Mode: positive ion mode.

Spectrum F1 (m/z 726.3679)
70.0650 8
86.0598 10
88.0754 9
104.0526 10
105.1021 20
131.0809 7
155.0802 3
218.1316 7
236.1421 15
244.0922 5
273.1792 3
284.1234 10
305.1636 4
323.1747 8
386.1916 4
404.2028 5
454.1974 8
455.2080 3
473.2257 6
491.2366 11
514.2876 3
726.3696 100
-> Low-mass fragments fit 131.0809 C5H11N2O2+, 105.1021 C4H13N2O+, 88.0754 C4H10NO+, 86.0598 C4H8NO+, 70.0650 C4H8N+. Possible markers: 70.0650 (proline immonium). Elutes at 4.4 min.

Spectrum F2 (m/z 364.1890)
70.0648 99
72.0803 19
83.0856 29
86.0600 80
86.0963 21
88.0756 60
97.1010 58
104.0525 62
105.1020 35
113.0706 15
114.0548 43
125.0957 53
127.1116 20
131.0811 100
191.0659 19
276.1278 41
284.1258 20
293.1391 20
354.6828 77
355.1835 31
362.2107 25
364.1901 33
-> Low-mass fragments fit 131.0811 C5H11N2O2+, 114.0548 C5H8NO2+, 113.0706 C5H9N2O+, 105.1020 C4H13N2O+, 97.1010 C7H13+, 88.0756 C4H10NO+, 86.0963 C5H12N+, 86.0600 C4H8NO+, 83.0856 C6H11+, 72.0803 C4H10N+, 70.0648 C4H8N+. Possible markers: 86.0963 (leucine or isoleucine immonium), 70.0648 (proline immonium). Elutes at 4.5 min.

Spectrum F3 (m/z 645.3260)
70.0650 31 C4H8N+
86.0962 31 C5H12N+
104.0525 50 C4H10NS+
120.0806 6 C8H10N+
127.0864 7 C6H11N2O+
155.0812 11 C7H11N2O2+
181.0969 18 C9H13N2O2+
183.1489 15 C10H19N2O+
199.1072 23 C9H15N2O3+
201.1053 11 C9H17N2OS+
209.0919 24 C10H13N2O3+
211.1435 6 C11H19N2O2+
217.1358 26 C10H21N2OS+
227.1024 18
229.1017 13
229.1543 11 C11H21N2O3+
245.1290 8 C14H17N2O2+
340.1325 39
341.1359 7
447.2236 8
627.3154 7 C28H47N6O8S+
645.3270 100 C28H49N6O9S+ (precursor)
-> Likely formula C28H48N6O9S ([M+H]+, ion C28H49N6O9S+). Class: Polypeptides. A better scan would help confirm this. Elutes at 4.9 min.
Candidates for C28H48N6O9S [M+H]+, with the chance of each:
  CCC(C)C(NC(=O)C(CCSC)NC(=O)C1CCCN1C(=O)C(N)CCC(=O)O)C(=O)NCC(=O)NC(C(=O)O)C(C)C 29%
  CSCCC(NC(=O)C1CCCN1C(=O)C(N)CCC(=O)O)C(=O)NC(CC(C)C)C(=O)NCC(=O)NC(C(=O)O)C(C)C (in silico) 5%
  other 66%

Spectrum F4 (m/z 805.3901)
70.0650 16 C4H8N+
101.0709 5 C4H9N2O+
120.0809 5 C8H10N+
126.0548 6 C6H8NO2+
155.0813 7 C7H11N2O2+
195.1124 8
226.1182 27 C10H16N3O3+
229.1541 30 C11H21N2O3+
251.1206 21
279.1154 13
313.1515 5
315.1669 6
323.1711 16
410.2039 5
428.2145 12
430.2294 26
431.2328 5
527.2822 75
528.2852 16
530.2962 18
531.3019 5
805.3891 100 C37H57N8O10S+ (precursor)
-> Tentative composition C37H57N8O10S+. Elutes at 5.3 min.
Candidates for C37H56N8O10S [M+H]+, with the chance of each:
  CSCCC(N)C(=O)NC(Cc1ccccc1)C(=O)N1CCCC1C(=O)N1CCCC1C(=O)NC(CCC(N)=O)C(=O)NC(CO)C(=O)NC(C(=O)O)C(C)C (in silico) 15%
  other 85%

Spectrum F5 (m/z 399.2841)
72.0439 4 C3H6NO+
81.0697 16 C6H9+
90.0547 26 C3H8NO2+
91.0553 3
93.0696 5 C7H9+
95.0857 19 C7H11+
107.0851 5 C8H11+
109.1015 10 C8H13+
121.1009 7 C9H13+
123.1161 4 C9H15+
131.0853 4 C10H11+
133.1020 4
135.1161 8 C10H15+
147.1165 5 C11H15+
263.2478 6 C17H31N2+
264.2323 16 C17H30NO+
282.2423 10 C17H32NO2+
353.2784 28 C20H37N2O3+
354.2818 4
399.2839 100 C21H39N2O5+ (precursor)
-> Likely formula C21H38N2O5 ([M+H]+, ion C21H39N2O5+). Class: Carboxylic acids and derivatives. Elutes at 7.5 min.

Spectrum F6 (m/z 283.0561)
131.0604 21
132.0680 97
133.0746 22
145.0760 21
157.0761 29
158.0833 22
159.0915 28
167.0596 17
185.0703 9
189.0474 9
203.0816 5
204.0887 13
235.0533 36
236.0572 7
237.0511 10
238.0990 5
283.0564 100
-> Mass differences fit CH2O2 to 237.0511, CH4S to 235.0533. Ranked ion formulas (unconfirmed): C12H15N2O2S2+ 0.75. Top candidate: [M+H]+ of C12H14N2O2S2. Under C12H15N2O2S2+: fragments: 237.0511 C11H13N2S2+, 235.0533 C11H11N2O2S+, 203.0816 C11H11N2O2+, 189.0474 C10H9N2S+, 185.0703 C11H9N2O+, 167.0596 C11H7N2+, 159.0915 C10H11N2+, 157.0761 C10H9N2+, 145.0760 C9H9N2+, 131.0604 C8H7N2+. Elutes at 7.9 min.

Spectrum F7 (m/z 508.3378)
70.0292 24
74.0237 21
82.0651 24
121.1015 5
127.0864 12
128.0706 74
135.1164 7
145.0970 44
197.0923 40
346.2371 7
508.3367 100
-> Low-mass fragments fit 145.0970 C6H13N2O2+, 135.1164 C10H15+, 128.0706 C6H10NO2+, 121.1015 C9H13+, 82.0651 C5H8N+, 74.0237 C2H4NO2+, 70.0292 C3H4NO+. Elutes at 9.3 min.

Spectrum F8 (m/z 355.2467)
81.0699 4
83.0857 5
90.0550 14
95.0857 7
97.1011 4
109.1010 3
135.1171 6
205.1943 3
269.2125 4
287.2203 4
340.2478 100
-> Low-mass fragments fit 135.1171 C10H15+, 95.0857 C7H11+, 90.0550 C3H8NO2+. Elutes at 9.7 min.

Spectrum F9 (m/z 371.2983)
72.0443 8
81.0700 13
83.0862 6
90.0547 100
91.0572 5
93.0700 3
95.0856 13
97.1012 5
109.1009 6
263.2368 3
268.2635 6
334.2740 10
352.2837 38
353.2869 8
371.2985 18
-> Tentative composition C21H40NO4+. What was isolated is the M+1 isotope of that ion. Elutes at 10.5 min.

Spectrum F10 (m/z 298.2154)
158.0613 4
159.0672 46 C10H9NO+•
160.0722 10
172.0757 42 C11H10NO+
173.0826 12 C11H11NO+•
186.0898 4
298.2161 100 C20H28NO+ (precursor)
-> Tentatively CCCCCCCCC=CCc1cc(=O)c2ccccc2[nH]1 or a related isomer (C20H27NO, [M+H]+). Class: Quinolines and derivatives. Elutes at 11.3 min.
Candidates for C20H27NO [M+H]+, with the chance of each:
  CCCCCCCCC=CCc1cc(=O)c2ccccc2[nH]1 53%
  2-[(E)-dec-1-enyl]-1-methylquinolin-4-one, CCCCCCCCC=Cc1cc(=O)c2ccccc2n1C 6%
  2-octyl-1-prop-1-enylquinolin-4-one, CC=Cn1c(CCCCCCCC)cc(=O)c2ccccc21 4%
  other 37%

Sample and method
Source: Burkholderia cenocepacia
MS platform: impact II
This injection: strain: J2315; extract: C18 SPE; method: positive mode, impact II; medium: M9 minimal medium
Data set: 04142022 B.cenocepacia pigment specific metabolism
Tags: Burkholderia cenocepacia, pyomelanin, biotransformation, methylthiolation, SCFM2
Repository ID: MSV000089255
